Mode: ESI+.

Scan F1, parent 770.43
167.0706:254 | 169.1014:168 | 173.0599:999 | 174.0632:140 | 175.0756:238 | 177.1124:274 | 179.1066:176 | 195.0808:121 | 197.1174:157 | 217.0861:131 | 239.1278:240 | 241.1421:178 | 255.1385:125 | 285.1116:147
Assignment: By mass alone: 169.1014 C13H13+. Retention time: 17.9 min.

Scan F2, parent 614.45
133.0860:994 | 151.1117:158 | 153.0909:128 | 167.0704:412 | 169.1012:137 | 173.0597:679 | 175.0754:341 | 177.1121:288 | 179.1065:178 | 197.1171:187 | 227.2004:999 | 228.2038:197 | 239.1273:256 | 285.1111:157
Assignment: By mass alone: 169.1012 C13H13+. Retention time: 17.9 min.

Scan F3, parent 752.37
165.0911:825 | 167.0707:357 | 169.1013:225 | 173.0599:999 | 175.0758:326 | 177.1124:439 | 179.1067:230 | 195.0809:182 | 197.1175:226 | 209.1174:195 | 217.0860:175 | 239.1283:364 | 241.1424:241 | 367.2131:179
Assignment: By mass alone: 169.1013 C13H13+. Retention time: 18.0 min.

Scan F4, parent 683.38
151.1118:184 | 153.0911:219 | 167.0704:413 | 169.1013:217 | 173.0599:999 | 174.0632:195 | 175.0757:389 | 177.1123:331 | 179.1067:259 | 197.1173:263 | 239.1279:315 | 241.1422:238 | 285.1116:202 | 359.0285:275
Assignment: By mass alone: 169.1013 C13H13+. Retention time: 18.0 min.

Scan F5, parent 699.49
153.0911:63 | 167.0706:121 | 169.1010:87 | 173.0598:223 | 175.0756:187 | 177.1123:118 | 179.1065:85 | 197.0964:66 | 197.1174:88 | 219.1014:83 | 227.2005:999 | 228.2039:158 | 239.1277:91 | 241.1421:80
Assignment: Not annotated. Retention time: 18.0 min.

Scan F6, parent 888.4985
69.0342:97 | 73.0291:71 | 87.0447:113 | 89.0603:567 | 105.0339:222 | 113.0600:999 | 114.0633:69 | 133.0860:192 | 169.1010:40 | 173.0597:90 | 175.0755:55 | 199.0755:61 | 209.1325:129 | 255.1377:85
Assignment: By mass alone: 113.0600 C6H9O2+, 89.0603 C4H9O2+, 87.0447 C4H7O2+, 73.0291 C3H5O2+, 69.0342 C4H5O+. Commonly read as 89.0603 (polyethylene glycol unit), though other structures fit. Retention time: 18.0 min.

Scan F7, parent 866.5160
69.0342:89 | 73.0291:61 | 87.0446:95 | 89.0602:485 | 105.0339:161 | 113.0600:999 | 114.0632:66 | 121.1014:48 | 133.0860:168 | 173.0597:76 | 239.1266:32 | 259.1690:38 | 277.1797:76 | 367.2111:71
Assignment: By mass alone: 113.0600 C6H9O2+, 89.0602 C4H9O2+, 87.0446 C4H7O2+, 73.0291 C3H5O2+, 69.0342 C4H5O+. Commonly read as 89.0602 (polyethylene glycol unit), though other structures fit. Retention time: 18.0 min.

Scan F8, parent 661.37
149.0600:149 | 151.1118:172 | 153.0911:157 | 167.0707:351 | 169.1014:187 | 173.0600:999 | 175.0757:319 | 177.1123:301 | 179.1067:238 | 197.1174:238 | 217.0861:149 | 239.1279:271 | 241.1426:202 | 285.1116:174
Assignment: By mass alone: 169.1014 C13H13+. Retention time: 18.0 min.

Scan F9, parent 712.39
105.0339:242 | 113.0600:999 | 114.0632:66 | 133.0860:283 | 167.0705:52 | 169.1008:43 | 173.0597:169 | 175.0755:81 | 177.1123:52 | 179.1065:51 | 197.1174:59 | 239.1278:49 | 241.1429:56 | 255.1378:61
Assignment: By mass alone: 113.0600 C6H9O2+. Retention time: 18.1 min.

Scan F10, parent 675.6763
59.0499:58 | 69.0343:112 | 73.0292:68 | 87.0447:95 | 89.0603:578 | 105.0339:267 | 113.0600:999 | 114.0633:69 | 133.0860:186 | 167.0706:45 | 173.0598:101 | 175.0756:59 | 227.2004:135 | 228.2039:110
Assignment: By mass alone: 113.0600 C6H9O2+, 89.0603 C4H9O2+, 87.0447 C4H7O2+, 73.0292 C3H5O2+, 69.0343 C4H5O+, 59.0499 C3H7O+. Commonly read as 89.0603 (polyethylene glycol unit), though other structures fit. Retention time: 18.1 min.

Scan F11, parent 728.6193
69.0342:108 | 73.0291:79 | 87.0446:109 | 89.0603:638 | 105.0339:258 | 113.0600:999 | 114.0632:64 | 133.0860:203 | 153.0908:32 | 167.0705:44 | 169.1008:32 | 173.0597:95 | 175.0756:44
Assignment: By mass alone: 113.0600 C6H9O2+, 89.0603 C4H9O2+, 87.0446 C4H7O2+, 73.0291 C3H5O2+, 69.0342 C4H5O+. Commonly read as 89.0603 (polyethylene glycol unit), though other structures fit. Retention time: 18.1 min.

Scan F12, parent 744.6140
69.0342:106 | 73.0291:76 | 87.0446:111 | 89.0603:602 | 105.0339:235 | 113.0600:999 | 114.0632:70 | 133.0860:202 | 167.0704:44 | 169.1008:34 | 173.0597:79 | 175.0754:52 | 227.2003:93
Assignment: By mass alone: 113.0600 C6H9O2+, 89.0603 C4H9O2+, 87.0446 C4H7O2+, 73.0291 C3H5O2+, 69.0342 C4H5O+. Commonly read as 89.0603 (polyethylene glycol unit), though other structures fit. Retention time: 18.1 min.

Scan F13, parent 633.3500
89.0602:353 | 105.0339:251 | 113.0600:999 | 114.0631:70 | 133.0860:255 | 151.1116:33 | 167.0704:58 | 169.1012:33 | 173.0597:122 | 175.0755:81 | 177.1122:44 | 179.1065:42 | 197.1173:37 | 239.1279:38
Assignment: By mass alone: 113.0600 C6H9O2+, 89.0602 C4H9O2+. Commonly read as 89.0602 (polyethylene glycol unit), though other structures fit. Retention time: 18.1 min.

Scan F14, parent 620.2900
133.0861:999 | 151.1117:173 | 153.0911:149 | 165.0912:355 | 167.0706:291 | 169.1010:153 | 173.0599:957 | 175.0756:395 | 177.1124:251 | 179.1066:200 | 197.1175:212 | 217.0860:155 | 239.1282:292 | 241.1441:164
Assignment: Not annotated. Retention time: 18.1 min.

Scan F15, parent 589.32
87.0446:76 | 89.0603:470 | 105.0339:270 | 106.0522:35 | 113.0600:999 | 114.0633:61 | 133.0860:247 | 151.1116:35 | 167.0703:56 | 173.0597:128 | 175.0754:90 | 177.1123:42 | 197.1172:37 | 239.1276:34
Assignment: By mass alone: 113.0600 C6H9O2+, 89.0603 C4H9O2+, 87.0446 C4H7O2+. Commonly read as 89.0603 (polyethylene glycol unit), though other structures fit. Retention time: 18.1 min.

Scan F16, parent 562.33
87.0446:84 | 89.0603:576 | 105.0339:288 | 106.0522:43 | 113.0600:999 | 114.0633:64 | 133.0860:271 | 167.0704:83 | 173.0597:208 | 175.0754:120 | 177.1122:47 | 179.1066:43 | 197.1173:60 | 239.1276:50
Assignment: By mass alone: 113.0600 C6H9O2+, 89.0603 C4H9O2+, 87.0446 C4H7O2+. Commonly read as 89.0603 (polyethylene glycol unit), though other structures fit. Retention time: 18.2 min.

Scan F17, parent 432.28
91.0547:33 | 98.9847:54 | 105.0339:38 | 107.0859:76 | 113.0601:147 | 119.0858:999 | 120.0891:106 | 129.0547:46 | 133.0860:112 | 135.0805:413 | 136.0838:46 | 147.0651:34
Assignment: By mass alone: 119.0858 C9H11+, 113.0601 C6H9O2+, 107.0859 C8H11+. Retention time: 18.2 min.

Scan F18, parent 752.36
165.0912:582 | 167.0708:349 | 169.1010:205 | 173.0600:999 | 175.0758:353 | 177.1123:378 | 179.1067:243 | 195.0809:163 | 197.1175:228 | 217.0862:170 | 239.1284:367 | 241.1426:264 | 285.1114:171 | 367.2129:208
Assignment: Unknown. Retention time: 18.2 min.

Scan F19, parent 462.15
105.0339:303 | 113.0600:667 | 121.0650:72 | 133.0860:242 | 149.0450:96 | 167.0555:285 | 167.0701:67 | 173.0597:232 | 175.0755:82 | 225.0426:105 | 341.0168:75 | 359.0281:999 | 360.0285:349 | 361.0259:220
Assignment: Likely siloxane background ion. (p = 0.95). Retention time: 18.2 min.

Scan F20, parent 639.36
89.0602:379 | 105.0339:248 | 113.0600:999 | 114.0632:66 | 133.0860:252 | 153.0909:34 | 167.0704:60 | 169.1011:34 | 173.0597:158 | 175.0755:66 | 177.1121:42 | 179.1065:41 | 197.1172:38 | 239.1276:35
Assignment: By mass alone: 113.0600 C6H9O2+, 89.0602 C4H9O2+. Commonly read as 89.0602 (polyethylene glycol unit), though other structures fit. Retention time: 18.2 min.

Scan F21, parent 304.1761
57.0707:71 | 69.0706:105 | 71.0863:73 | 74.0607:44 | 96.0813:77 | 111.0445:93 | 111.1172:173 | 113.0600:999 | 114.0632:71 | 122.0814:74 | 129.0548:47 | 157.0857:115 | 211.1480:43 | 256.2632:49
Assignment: By mass alone: 122.0814 C4H12NO3+, 113.0600 C6H9O2+, 111.1172 C8H15+, 111.0445 C6H7O2+, 96.0813 C6H10N+, 71.0863 C5H11+, 69.0706 C5H9+, 57.0707 C4H9+. Retention time: 18.2 min.

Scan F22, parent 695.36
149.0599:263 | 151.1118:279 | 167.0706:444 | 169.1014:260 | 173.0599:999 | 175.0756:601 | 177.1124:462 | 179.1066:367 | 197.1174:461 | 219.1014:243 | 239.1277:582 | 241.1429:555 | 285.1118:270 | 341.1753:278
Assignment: By mass alone: 169.1014 C13H13+. Retention time: 18.3 min.

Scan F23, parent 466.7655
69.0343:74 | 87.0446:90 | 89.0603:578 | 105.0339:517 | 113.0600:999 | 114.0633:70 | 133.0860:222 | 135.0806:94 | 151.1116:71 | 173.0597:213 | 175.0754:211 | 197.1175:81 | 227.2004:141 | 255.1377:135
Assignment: By mass alone: 113.0600 C6H9O2+, 89.0603 C4H9O2+, 87.0446 C4H7O2+, 69.0343 C4H5O+. Commonly read as 89.0603 (polyethylene glycol unit), though other structures fit. Retention time: 18.3 min.

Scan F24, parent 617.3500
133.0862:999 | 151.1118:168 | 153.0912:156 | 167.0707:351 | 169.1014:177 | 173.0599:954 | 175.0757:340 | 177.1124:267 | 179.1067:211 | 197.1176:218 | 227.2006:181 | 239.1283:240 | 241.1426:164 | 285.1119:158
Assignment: By mass alone: 169.1014 C13H13+. Retention time: 18.3 min.

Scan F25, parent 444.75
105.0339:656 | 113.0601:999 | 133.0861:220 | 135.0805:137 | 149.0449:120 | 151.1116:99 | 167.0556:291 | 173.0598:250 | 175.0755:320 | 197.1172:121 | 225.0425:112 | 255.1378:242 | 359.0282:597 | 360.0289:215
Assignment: By mass alone: 113.0601 C6H9O2+. Retention time: 18.4 min.

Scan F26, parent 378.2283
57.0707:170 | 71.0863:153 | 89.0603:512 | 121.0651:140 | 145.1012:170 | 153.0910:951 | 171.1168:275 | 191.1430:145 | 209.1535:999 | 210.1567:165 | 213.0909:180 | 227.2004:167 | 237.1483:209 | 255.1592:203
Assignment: By mass alone: 145.1012 C11H13+, 121.0651 C8H9O+, 89.0603 C4H9O2+, 71.0863 C5H11+, 57.0707 C4H9+. Commonly read as 89.0603 (polyethylene glycol unit), though other structures fit. Retention time: 18.4 min.

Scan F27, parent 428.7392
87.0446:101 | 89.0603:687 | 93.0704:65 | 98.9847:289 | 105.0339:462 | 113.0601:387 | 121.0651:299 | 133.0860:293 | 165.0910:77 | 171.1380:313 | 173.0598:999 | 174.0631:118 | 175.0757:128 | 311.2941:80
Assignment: By mass alone: 121.0651 C8H9O+, 113.0601 C6H9O2+, 93.0704 C7H9+, 89.0603 C4H9O2+, 87.0446 C4H7O2+. Commonly read as 89.0603 (polyethylene glycol unit), though other structures fit. Retention time: 18.4 min.

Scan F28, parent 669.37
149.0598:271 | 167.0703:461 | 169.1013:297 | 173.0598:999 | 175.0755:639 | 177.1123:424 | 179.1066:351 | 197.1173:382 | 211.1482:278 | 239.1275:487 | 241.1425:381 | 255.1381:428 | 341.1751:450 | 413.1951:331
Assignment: By mass alone: 169.1013 C13H13+. Retention time: 18.4 min.

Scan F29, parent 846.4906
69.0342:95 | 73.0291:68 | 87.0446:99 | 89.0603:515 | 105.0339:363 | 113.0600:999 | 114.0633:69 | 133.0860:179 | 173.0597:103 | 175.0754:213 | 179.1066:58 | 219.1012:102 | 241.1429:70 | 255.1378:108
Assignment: By mass alone: 113.0600 C6H9O2+, 89.0603 C4H9O2+, 87.0446 C4H7O2+, 73.0291 C3H5O2+, 69.0342 C4H5O+. Commonly read as 89.0603 (polyethylene glycol unit), though other structures fit. Retention time: 18.4 min.

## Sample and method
Organism or sample type: Theonella swinhoei
Mass spectrometer: Q Exactive
Preparation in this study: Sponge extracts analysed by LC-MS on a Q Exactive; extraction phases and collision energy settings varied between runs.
Study: Theonella swinhoei (white chemotype)
